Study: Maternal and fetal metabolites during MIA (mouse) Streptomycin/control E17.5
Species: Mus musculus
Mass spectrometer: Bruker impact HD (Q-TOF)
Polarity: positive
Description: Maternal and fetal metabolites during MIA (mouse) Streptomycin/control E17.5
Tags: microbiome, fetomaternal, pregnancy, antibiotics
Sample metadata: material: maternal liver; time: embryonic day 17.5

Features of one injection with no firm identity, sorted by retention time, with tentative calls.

{"Spectrum": "F1", "PrecursorMz": 267.0977, "RtSeconds": 59, "peakList": {"120.044": [100, "C7H6NO+"], "195.072": 12, "97.101": 11, "141.091": [10, "C8H13O2+"], "159.062": 10, "153.040": 10, "163.098": 10, "220.031": 9, "215.904": 9, "121.052": 8, "170.041": 8, "265.130": 8, "137.045": [8, "C4H9O5+"], "149.012": 7, "192.051": 7, "110.055": 7, "176.108": [6, "C11H14NO+ (loss of CHNO4)"], "130.017": 6, "193.042": 6, "248.100": 6, "158.058": 5}}
ID: Likely formula C12H14N2O5 ([M+H]+, ion C12H15N2O5+).
Possible structures for C12H14N2O5 [M+H]+ (probability): 0.39 Aminobenzoyl-glutamate, Nc1ccc(C(=O)NC(CCC(=O)O)C(=O)O)cc1; 0.61 other

{"Spectrum": "F2", "PrecursorMz": 433.1360, "RtSeconds": 60, "peakList": {"271.083": [100, "C12H15O7+"], "127.040": [48, "C6H7O3+"], "253.068": 27, "243.095": 16, "225.075": [15, "C11H13O5+"], "179.050": [14, "C13H7O+"], "235.067": 12, "272.085": 12, "252.082": 10, "164.067": 9, "308.091": 9, "183.065": [9, "C9H11O4+"], "250.096": 9, "212.974": 8, "211.063": 8, "305.078": 8, "162.020": 7, "391.068": 7, "398.119": 7, "165.040": [7, "C5H9O6+"], "355.107": 7, "338.201": 6, "192.028": 6, "298.004": 6, "151.045": 6, "170.995": 6, "295.990": 6, "291.011": 6}}
ID: The ion is C18H25O12+. This scan alone may not settle the call.

{"Spectrum": "F3", "PrecursorMz": 267.0986, "RtSeconds": 60, "peakList": {"120.044": [100, "C7H6NO+"], "208.028": 14, "245.042": 14, "191.078": 13, "221.043": 10, "92.050": [10, "C6H6N+"], "119.060": [10, "C7H7N2+"], "137.049": 10, "221.082": 9, "222.120": 9, "82.033": 8, "132.067": [8, "C5H10NO3+"], "110.062": [8, "C6H8NO+"], "121.982": 8, "225.086": [8, "C10H13N2O4+ (loss of C2H2O)"], "220.020": 7, "227.986": 7, "160.077": [7, "C10H10NO+"], "88.027": 6, "189.059": 6, "239.038": 6, "189.104": 5}}
ID: Likely formula C12H14N2O5 ([M+H]+, ion C12H15N2O5+).
Possible structures for C12H14N2O5 [M+H]+ (probability): 0.39 Aminobenzoyl-glutamate, Nc1ccc(C(=O)NC(CCC(=O)O)C(=O)O)cc1; 0.61 other

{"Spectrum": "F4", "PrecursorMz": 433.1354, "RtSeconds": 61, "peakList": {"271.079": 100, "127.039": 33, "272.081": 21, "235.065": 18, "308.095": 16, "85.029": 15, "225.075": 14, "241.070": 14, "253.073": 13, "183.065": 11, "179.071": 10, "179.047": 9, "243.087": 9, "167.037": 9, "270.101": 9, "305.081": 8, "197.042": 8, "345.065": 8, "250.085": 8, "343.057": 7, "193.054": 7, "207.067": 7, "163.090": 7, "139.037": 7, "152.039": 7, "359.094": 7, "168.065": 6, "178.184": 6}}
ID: Ion formula probably C18H25O12+. This scan alone may not settle the call.

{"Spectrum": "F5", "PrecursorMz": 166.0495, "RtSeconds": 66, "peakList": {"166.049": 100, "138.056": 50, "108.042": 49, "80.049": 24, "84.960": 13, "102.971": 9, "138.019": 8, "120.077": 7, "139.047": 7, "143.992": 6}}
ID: Ion formula probably C8H8NO3+. This scan alone may not settle the call.

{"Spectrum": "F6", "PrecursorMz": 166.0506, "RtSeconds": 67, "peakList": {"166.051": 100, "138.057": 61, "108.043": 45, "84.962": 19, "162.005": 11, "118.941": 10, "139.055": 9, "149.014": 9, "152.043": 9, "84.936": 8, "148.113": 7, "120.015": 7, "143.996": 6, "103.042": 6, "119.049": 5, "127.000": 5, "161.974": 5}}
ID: Ion formula probably C8H8NO3+.

{"Spectrum": "F7", "PrecursorMz": 652.2467, "RtSeconds": 70, "peakList": {"310.128": [100, "C15H20NO6+"], "634.232": [78, "C27H40NO16+ (loss of H2O)"], "652.242": [60, "C27H42NO17+ (precursor)"], "635.244": 28, "472.185": [26, "C21H30NO11+"], "292.123": 23, "636.237": 22, "264.141": [19, "C18H18NO+"], "264.122": [18, "C14H18NO4+"], "310.102": 18, "166.088": [17, "C9H12NO2+"], "479.176": [14, "C20H31O13+"], "127.034": 13, "330.858": 13, "507.126": 13, "566.526": 12, "274.106": [12, "C15H16NO4+"], "287.075": [12, "C12H15O8+"], "644.582": 12, "145.051": [12, "C6H9O4+"], "153.077": [11, "C5H13O5+"], "293.119": [11, "C19H17O3+"], "582.553": 11, "256.088": 11, "622.016": 11, "150.065": 10, "564.074": 10, "634.115": 10}}
ID: Ion formula probably C27H42NO17+.

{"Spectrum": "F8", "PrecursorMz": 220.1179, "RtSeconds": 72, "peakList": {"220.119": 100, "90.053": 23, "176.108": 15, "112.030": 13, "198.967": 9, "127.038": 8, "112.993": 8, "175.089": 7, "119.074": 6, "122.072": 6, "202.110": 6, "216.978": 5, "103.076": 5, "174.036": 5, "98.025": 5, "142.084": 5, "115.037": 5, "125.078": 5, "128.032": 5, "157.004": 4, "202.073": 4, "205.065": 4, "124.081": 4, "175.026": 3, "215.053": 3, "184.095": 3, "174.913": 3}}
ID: Ion formula probably C9H18NO5+.

{"Spectrum": "F9", "PrecursorMz": 328.1396, "RtSeconds": 72, "peakList": {"178.084": 100, "328.140": [55, "C15H22NO7+ (precursor)"], "310.128": [48, "C15H20NO6+ (loss of H2O)"], "132.079": 35, "264.123": [33, "C14H18NO4+ (loss of CH2O2 + H2O)"], "246.107": 18, "166.086": [17, "C9H12NO2+"], "220.027": 14, "136.066": 14, "282.063": 14, "112.040": [13, "C5H6NO2+"], "310.005": 12, "145.034": 12, "207.139": [12, "C13H19O2+"], "244.094": 12, "256.049": 11, "271.073": 11, "91.054": [11, "C7H7+"], "251.013": 10, "127.038": 10, "206.024": 10, "292.099": 10, "298.139": 10, "310.074": 9, "225.094": 9, "233.029": 9, "261.999": 9, "131.051": 8}}
ID: Ion formula probably C15H22NO7+.

{"Spectrum": "F10", "PrecursorMz": 652.2433, "RtSeconds": 72, "peakList": {"310.130": [100, "C15H20NO6+"], "634.236": [50, "C27H40NO16+ (loss of H2O)"], "652.245": [50, "C27H42NO17+ (precursor)"], "635.231": 35, "472.183": [26, "C21H30NO11+"], "264.124": [23, "C14H18NO4+"], "166.086": [21, "C9H12NO2+"], "292.114": [20, "C22H14N+"], "178.086": [20, "C10H12NO2+"], "127.040": [15, "C6H7O3+"], "145.048": 14, "539.595": 13, "558.466": 12, "307.101": 11, "282.144": 11, "409.053": 11, "649.662": 11, "161.070": 10, "436.159": 9, "636.251": 9, "244.089": 9, "230.109": 9, "246.083": [8, "C6H16NO9+"], "472.491": 8, "516.033": 8, "184.076": [8, "C12H10NO+"], "247.986": 8, "378.980": [8, "C11H7O15+"]}}
ID: Ion formula probably C27H42NO17+.

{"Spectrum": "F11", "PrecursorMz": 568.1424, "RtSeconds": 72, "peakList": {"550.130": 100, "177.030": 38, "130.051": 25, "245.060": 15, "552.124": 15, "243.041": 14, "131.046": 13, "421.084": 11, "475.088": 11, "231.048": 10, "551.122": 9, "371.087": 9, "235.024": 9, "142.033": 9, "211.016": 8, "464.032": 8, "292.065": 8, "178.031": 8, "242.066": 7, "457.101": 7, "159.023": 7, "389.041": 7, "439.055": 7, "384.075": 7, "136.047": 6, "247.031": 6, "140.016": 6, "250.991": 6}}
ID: Candidate ion formulas, none certain: C23H26N3O14+ (score 0.20, explains 92%). Precursor loses H2O to 550.130. Low-mass fragments fit 130.051 C5H8NO3+.

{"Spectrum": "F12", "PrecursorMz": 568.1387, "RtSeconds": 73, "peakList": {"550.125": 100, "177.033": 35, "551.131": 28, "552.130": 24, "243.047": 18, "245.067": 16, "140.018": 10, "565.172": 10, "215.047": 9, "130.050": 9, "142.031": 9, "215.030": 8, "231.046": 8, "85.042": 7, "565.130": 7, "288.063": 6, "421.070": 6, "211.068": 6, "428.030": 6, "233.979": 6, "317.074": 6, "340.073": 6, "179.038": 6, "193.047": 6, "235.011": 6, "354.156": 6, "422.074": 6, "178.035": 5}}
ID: Candidate ion formulas, none certain: C24H24F2N3O11+ (score 0.20, explains 82%); C27H23FN3O10+ (score 0.20, explains 82%).

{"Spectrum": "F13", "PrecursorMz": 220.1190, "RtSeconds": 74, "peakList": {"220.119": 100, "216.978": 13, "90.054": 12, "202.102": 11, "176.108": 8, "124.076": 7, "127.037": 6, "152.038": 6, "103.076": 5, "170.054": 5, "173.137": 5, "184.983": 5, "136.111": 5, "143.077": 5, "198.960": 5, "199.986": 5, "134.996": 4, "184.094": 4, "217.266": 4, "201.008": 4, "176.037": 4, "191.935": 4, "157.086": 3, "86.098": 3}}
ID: The ion is C9H18NO5+. This scan alone may not settle the call.

{"Spectrum": "F14", "PrecursorMz": 652.2450, "RtSeconds": 74, "peakList": {"310.128": [100, "C15H20NO6+"], "634.231": [71, "C27H40NO16+ (loss of H2O)"], "652.251": [49, "C27H42NO17+ (precursor)"], "472.182": [26, "C21H30NO11+"], "292.117": [25, "C15H18NO5+"], "636.235": 22, "635.229": 20, "244.098": [19, "C14H14NO3+"], "178.085": 18, "311.137": 15, "264.118": 14, "136.061": [11, "C4H10NO4+"], "85.025": 11, "325.109": [10, "C19H17O5+"], "425.913": 10, "373.132": [9, "C13H25O12+"], "561.118": 9, "289.111": 9, "529.100": 9, "412.925": 8, "210.095": 8, "473.185": 8, "257.097": [8, "C19H13O+"], "192.034": 8, "362.053": 8, "152.058": 7, "648.678": 7, "650.652": 7}}
ID: Ion formula probably C27H42NO17+.

{"Spectrum": "F15", "PrecursorMz": 652.2438, "RtSeconds": 75, "peakList": {"310.129": [100, "C15H20NO6+"], "634.234": [76, "C27H40NO16+ (loss of H2O)"], "652.251": [56, "C27H42NO17+ (precursor)"], "472.177": 46, "635.241": 29, "264.130": 20, "166.088": [19, "C9H12NO2+"], "293.126": 19, "292.115": 16, "282.137": 15, "115.041": 13, "310.095": [10, "C14H16NO7+"], "614.060": 10, "178.092": 9, "132.078": 8, "293.985": 8, "127.041": 8, "244.100": 7, "119.989": 7, "145.051": [7, "C6H9O4+"], "528.067": 7, "541.024": 7, "282.725": 7, "473.196": 7, "85.030": 6, "341.082": [6, "C22H13O4+"], "354.065": 6, "530.061": 6}}
ID: Ion formula probably C27H42NO17+.
